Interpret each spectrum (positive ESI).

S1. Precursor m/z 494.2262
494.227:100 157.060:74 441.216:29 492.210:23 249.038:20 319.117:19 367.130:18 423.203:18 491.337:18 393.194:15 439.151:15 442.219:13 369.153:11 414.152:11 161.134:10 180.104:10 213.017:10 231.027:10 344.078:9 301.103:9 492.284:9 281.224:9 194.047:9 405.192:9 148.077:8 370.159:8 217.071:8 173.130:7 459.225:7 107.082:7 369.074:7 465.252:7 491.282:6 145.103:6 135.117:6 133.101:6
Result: Fragments with one fitting formula: 157.060 C6H9N2O3+, 133.101 C10H13+. No confident formula. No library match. Retention time: 5.1 min.

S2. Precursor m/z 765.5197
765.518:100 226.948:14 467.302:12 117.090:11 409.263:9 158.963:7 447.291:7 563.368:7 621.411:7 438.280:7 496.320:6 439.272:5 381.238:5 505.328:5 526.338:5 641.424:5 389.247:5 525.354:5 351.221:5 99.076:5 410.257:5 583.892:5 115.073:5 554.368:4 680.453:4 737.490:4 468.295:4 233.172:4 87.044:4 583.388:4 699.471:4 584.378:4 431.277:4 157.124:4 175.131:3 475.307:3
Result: Fragments with one fitting formula: 117.090 C6H13O2+, 87.044 C4H7O2+. No confident formula. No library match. Retention time: 12.0 min.

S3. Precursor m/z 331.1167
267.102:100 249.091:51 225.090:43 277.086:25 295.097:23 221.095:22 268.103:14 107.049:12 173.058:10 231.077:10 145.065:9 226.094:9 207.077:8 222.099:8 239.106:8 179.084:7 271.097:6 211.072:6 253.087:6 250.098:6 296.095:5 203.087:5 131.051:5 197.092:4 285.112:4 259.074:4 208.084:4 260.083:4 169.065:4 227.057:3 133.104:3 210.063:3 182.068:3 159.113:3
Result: Ion formula C18H19O6+; adduct and structure open. Another ion of the same compound would help confirm this. Retention time: 4.5 min.

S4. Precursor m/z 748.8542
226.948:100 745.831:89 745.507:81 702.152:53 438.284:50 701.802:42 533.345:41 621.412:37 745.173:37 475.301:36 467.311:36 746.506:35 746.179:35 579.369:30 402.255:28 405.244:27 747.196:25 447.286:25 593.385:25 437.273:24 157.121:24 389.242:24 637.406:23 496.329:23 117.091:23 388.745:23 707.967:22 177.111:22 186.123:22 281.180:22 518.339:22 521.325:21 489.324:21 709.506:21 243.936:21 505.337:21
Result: Fragments with one fitting formula: 157.121 C9H17O2+, 117.091 C6H13O2+. No confident formula. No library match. Retention time: 12.1 min.

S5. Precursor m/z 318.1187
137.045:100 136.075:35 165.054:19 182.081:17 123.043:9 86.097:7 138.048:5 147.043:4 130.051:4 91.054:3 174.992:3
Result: Fragments with one fitting formula: 137.045 C5H5N4O+, 86.097 C5H12N+. Candidate ion formulas, none certain: C14H16N5O4+ (81% of fragment height); C14H24NO3S2+ (64% of fragment height). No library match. Retention time: 0.6 min.

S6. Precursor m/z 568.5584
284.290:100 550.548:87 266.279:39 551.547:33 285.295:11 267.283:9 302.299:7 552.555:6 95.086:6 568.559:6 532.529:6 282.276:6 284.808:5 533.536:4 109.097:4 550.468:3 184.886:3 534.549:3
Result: Mass differences fit H2O to 550.548. Fragments with one fitting formula: 95.086 C7H11+. No confident formula. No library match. Retention time: 9.9 min.

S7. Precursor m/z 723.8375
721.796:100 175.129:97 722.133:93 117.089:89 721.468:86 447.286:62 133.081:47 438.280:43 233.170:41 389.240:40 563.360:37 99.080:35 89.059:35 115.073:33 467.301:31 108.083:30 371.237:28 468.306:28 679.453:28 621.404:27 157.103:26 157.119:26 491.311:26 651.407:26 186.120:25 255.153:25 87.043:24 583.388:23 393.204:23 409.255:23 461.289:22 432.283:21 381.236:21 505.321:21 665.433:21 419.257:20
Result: Fragments with one fitting formula: 99.080 C6H11O+, 89.059 C4H9O2+, 87.043 C4H7O2+. Possible markers: 89.059 (polyethylene glycol unit). No confident formula. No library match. Retention time: 10.4 min.

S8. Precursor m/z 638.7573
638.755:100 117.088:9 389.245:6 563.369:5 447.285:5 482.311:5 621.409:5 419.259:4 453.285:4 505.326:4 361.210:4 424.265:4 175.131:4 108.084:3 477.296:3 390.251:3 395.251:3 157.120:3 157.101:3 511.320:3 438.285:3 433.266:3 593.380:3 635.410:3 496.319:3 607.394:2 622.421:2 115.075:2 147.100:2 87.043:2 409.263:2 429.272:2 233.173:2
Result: Fragments with one fitting formula: 157.101 C12H13+, 115.075 C6H11O2+, 87.043 C4H7O2+. No confident formula. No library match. Retention time: 10.7 min.

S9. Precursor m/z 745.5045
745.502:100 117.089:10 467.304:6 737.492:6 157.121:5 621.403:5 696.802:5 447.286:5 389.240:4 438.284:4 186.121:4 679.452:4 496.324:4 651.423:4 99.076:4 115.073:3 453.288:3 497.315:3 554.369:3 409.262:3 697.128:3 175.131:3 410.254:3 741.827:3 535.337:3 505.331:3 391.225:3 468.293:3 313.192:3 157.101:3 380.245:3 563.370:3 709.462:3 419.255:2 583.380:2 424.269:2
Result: Fragments with one fitting formula: 157.121 C9H17O2+, 157.101 C12H13+. No confident formula. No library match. Retention time: 11.6 min.

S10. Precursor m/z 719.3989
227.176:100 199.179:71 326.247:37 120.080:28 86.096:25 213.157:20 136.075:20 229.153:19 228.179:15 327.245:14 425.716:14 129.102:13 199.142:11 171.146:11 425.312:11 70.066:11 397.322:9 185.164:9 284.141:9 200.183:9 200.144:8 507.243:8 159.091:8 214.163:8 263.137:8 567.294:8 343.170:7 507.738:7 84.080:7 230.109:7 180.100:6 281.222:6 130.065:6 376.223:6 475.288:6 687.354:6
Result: Fragments with one fitting formula: 159.091 C10H11N2+, 136.075 C8H10NO+, 129.102 C6H13N2O+, 120.080 C8H10N+, 86.096 C5H12N+, 84.080 C5H10N+. Possible markers: 136.075 (tyrosine immonium), 120.080 (phenylalanine immonium), 86.096 (leucine or isoleucine immonium). No confident formula. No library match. Retention time: 4.7 min.

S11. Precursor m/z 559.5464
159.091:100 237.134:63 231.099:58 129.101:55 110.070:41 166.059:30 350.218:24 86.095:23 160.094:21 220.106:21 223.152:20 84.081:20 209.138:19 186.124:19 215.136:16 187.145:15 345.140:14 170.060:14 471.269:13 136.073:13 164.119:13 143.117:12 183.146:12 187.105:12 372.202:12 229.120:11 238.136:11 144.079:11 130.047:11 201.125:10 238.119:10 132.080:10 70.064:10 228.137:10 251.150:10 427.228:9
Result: Fragments with one fitting formula: 166.059 C7H8N3O2+, 159.091 C10H11N2+, 143.117 C7H15N2O+, 132.080 C9H10N+, 110.070 C5H8N3+, 86.095 C5H12N+. Possible markers: 159.091 (tryptophan immonium), 110.070 (histidine immonium), 86.095 (leucine or isoleucine immonium). No confident formula. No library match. Retention time: 4.4 min.

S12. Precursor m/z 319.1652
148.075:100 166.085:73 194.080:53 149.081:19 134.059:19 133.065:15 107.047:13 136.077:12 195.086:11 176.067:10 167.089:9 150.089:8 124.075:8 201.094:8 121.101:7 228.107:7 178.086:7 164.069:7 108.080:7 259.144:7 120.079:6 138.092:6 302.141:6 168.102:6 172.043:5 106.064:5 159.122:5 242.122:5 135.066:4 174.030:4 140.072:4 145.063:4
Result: Ion C17H23N2O4+, likely [M+H]+ of C17H22N2O4; structure open. Estimated probability 0.85. Retention time: 4.7 min.
Peaks:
  106.064 = C7H8N+
  108.080 = C7H10N+
  120.079 = C8H10N+
  121.101 = C9H13+
  124.075 = C7H10NO+
  133.065 = C9H9O+
  134.059 = C8H8NO+
  138.092 = C8H12NO+
  148.075 = C9H10NO+
  164.069 = C9H10NO2+
  166.085 = C9H12NO2+
  178.086 = C10H12NO2+
  194.080 = C10H12NO3+

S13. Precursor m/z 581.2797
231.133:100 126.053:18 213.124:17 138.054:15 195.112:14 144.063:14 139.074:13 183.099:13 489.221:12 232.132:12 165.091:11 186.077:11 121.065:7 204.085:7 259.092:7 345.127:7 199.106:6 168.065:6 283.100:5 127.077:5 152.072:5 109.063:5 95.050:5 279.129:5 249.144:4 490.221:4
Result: Fragments with one fitting formula: 168.065 C8H10NO3+, 165.091 C10H13O2+, 121.065 C8H9O+. No confident formula. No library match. Retention time: 3.1 min.

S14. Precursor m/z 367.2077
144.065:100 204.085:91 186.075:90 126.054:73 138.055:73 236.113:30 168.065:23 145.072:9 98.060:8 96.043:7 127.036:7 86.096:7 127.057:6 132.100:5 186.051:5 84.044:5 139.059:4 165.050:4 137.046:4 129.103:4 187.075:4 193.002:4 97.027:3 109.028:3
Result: Fragments with one fitting formula: 144.065 C6H10NO3+, 126.054 C6H8NO2+, 98.060 C5H8NO+, 86.096 C5H12N+. No confident formula. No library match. Retention time: 0.6 min.

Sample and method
Organism: Rattus norvegicus
MS platform: impact
Method: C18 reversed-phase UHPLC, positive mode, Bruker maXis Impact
Material: cecal content
